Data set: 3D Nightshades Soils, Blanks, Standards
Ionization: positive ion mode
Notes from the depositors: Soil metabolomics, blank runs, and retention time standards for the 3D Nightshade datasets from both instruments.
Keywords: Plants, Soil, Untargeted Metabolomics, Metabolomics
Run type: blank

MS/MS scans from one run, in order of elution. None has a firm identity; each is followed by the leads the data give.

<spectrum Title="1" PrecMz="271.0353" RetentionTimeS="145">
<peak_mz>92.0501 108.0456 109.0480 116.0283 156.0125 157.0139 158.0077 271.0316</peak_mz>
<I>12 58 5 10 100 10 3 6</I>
<assignment>"C6H6N+ (*c1ccc(N)cc1)" "C6H6NO+" "" "C3H6N3S+" "C6H6NO2S+ (*S(=O)(=O)c1ccc(N)cc1)" "" "" "C9H11N4O2S2+ precursor"</assignment>
</spectrum>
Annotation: [M+H]+ of C9H10N4O2S2, probably sulfamethizole, Cc1nnc(NS(=O)(=O)c2ccc(N)cc2)s1.
Candidates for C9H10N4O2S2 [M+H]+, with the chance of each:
  0.72 sulfamethizole, Cc1nnc(NS(=O)(=O)c2ccc(N)cc2)s1
  0.28 something else

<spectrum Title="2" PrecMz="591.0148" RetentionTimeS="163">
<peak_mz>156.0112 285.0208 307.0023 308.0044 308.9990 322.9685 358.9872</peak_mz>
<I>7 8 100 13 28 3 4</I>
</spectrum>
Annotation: Ion formula C20H18Cl2N8NaO4S2+; adduct and structure open.

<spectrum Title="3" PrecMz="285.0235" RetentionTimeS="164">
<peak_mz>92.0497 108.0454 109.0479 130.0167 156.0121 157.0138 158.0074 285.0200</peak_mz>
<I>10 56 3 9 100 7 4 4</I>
<assignment>"C6H6N+ (*c1ccc(N)cc1)" "C6H6NO+" "" "C4H5ClN3+ (*Nc1ccc(Cl)nn1)" "C6H6NO2S+ (*S(=O)(=O)c1ccc(N)cc1)" "" "" "C10H10ClN4O2S+ precursor"</assignment>
</spectrum>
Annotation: [M+H]+ of C10H9ClN4O2S, probably Sulfachloropyridazine, Nc1ccc(S(=O)(=O)Nc2ccc(Cl)nn2)cc1. Class: Benzene and substituted derivatives.
Candidates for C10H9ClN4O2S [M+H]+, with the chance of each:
  0.83 Sulfachloropyridazine, Nc1ccc(S(=O)(=O)Nc2ccc(Cl)nn2)cc1
  0.06 Sulfaclozine, Nc1ccc(S(=O)(=O)Nc2cncc(Cl)n2)cc1
  0.11 something else

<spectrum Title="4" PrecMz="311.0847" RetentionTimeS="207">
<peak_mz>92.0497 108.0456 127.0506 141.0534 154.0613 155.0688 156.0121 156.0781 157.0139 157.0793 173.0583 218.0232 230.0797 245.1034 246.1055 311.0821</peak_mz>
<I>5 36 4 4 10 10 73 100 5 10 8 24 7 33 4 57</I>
<assignment>"C6H6N+ (*c1ccc(N)cc1)" "C6H6NO+" "" "" "C6H8N3O2+ (*Nc1cc(OC)nc(OC)n1)" "" "C6H6NO2S+ (*S(=O)(=O)c1ccc(N)cc1)" "" "" "" "" "C6H8N3O4S+ (*S(=O)(=O)Nc1cc(OC)nc(OC)n1)" "" "C12H13N4O2+ (loss of H2O2S)" "" "C12H15N4O4S+ precursor"</assignment>
</spectrum>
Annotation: [M+H]+ of C12H14N4O4S, probably Sulfadimethoxine, COc1cc(NS(=O)(=O)c2ccc(N)cc2)nc(OC)n1. Class: Benzene and substituted derivatives.
Candidates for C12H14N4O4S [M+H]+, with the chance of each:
  0.79 Sulfadimethoxine, COc1cc(NS(=O)(=O)c2ccc(N)cc2)nc(OC)n1
  0.09 sulphamoprine, COc1cc(OC)nc(NS(=O)(=O)c2ccc(N)cc2)n1
  0.05 Sulfadoxine, COc1ncnc(NS(=O)(=O)c2ccc(N)cc2)c1OC
  0.07 something else

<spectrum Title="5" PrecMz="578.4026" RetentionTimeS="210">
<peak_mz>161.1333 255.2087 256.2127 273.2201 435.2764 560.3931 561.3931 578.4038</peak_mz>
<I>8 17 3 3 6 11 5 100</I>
<assignment>"C12H17+" "C19H27+" "" "C19H29O+" "C25H39O6+" "C33H54NO6+ (loss of H2O)" "" "C33H56NO7+ precursor"</assignment>
</spectrum>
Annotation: Likely CC1CCC2(NC1)OC1CC3C4CCC5CC(OC6OC(CO)C(O)C(O)C6O)CCC5(C)C4CCC3(C)C1C2C or a close isomer (C33H55NO7, [M+H]+). Class: Steroids and steroid derivatives.
Candidates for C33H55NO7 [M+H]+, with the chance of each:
  0.70 CC1CCC2(NC1)OC1CC3C4CCC5CC(OC6OC(CO)C(O)C(O)C6O)CCC5(C)C4CCC3(C)C1C2C
  0.30 something else

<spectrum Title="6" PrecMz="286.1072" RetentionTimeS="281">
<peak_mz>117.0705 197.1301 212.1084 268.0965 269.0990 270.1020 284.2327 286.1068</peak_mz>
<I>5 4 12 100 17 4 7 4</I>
<assignment>"C9H9+" "" "C14H14NO+ (loss of C2H2O3)" "C16H14NO3+ (loss of H2O)" "" "" "" "C16H16NO4+ precursor"</assignment>
</spectrum>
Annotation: [M+H]+ of C16H15NO4, probably Coumarin 343, O=C(O)c1cc2cc3c4c(c2oc1=O)CCCN4CCC3.
Candidates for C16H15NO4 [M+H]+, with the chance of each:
  0.82 Coumarin 343, O=C(O)c1cc2cc3c4c(c2oc1=O)CCCN4CCC3
  0.18 something else

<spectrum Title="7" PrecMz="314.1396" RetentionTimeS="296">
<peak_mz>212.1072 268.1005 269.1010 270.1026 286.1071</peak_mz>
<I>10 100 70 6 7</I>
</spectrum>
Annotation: Reads as calcium adduct ion (CaC17H24NO2+).

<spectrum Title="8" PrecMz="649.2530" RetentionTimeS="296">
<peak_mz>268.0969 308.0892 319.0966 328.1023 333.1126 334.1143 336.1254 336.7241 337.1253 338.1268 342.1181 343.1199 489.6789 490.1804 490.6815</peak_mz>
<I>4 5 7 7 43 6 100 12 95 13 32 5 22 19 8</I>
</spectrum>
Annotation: Tentative composition C36H38N2NaO8+. This scan alone may not settle the call.
Candidates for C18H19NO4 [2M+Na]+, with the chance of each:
  0.30 Coumarin 314, CCOC(=O)c1cc2cc3c4c(c2oc1=O)CCCN4CCC3
  0.70 something else

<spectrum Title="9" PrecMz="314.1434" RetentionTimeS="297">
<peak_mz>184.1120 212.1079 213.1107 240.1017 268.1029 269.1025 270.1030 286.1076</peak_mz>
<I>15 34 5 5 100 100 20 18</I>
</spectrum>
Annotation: Reads as calcium adduct ion (CaC17H24NO2+).

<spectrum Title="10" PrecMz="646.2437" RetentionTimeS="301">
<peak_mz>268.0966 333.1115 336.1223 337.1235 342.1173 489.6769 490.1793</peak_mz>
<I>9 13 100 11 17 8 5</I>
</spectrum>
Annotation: Formula candidates: C39H36NO8+ (84% of fragment height). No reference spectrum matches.

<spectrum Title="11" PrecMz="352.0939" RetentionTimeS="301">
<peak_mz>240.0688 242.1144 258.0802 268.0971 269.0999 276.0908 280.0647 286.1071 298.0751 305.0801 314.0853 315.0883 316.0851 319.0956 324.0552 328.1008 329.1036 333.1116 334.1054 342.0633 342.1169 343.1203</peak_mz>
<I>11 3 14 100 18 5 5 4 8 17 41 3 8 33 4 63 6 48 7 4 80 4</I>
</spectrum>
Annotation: [M+K]+ of C18H19NO4, probably Coumarin 314, CCOC(=O)c1cc2cc3c4c(c2oc1=O)CCCN4CCC3. Much of the strong signal is not assigned to this ion.

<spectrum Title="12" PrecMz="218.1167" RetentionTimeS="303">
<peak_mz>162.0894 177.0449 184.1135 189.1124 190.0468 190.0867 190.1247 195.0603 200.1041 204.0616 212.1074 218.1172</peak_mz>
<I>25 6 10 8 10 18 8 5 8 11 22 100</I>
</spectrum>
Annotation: Ion formula C13H16NO2+; adduct and structure open. This scan alone may not settle the call.

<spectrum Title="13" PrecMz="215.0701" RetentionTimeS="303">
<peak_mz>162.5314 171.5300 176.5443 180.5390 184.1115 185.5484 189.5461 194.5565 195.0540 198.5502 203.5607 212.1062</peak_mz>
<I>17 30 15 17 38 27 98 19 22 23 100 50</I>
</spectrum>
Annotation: Tentative composition C13H11O3+. Much of the strong signal is not assigned to this ion.

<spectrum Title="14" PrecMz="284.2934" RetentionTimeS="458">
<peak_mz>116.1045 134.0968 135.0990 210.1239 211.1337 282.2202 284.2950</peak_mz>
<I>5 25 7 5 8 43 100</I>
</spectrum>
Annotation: Tentative composition C18H38NO+.

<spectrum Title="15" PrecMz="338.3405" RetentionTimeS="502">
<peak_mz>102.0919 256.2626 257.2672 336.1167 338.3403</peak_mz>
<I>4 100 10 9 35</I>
<assignment>"" "C16H34NO+ (loss of C6H10)" "" "" "C22H44NO+ precursor"</assignment>
</spectrum>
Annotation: Likely N-cyclohexylhexadecanamide, CCCCCCCCCCCCCCCC(=O)NC1CCCCC1 or a close isomer (C22H43NO, [M+H]+). Class: Fatty Acyls.
Candidates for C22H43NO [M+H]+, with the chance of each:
  0.74 N-cyclohexylhexadecanamide, CCCCCCCCCCCCCCCC(=O)NC1CCCCC1
  0.26 something else

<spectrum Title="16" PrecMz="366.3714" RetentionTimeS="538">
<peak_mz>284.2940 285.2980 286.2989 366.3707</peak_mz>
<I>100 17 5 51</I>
<assignment>"C18H38NO+ (loss of C6H10)" "" "" "C24H48NO+ precursor"</assignment>
</spectrum>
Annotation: [M+H]+ of C24H47NO; a weak lead is N-cyclohexyloctadecanamide, CCCCCCCCCCCCCCCCCC(=O)NC1CCCCC1 or something close to it.
Candidates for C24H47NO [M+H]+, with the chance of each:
  0.66 N-cyclohexyloctadecanamide, CCCCCCCCCCCCCCCCCC(=O)NC1CCCCC1
  0.34 something else

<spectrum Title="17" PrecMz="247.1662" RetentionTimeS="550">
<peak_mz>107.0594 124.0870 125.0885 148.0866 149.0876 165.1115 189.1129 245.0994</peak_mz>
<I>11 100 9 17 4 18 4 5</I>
<assignment>"C6H7N2+" "C6H10N3+" "" "C8H10N3+ (loss of C4H9N3)" "" "C8H13N4+ (loss of C4H6N2)" "C10H13N4+ (loss of C2H6N2)" ""</assignment>
</spectrum>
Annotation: Tentative composition C12H19N6+.
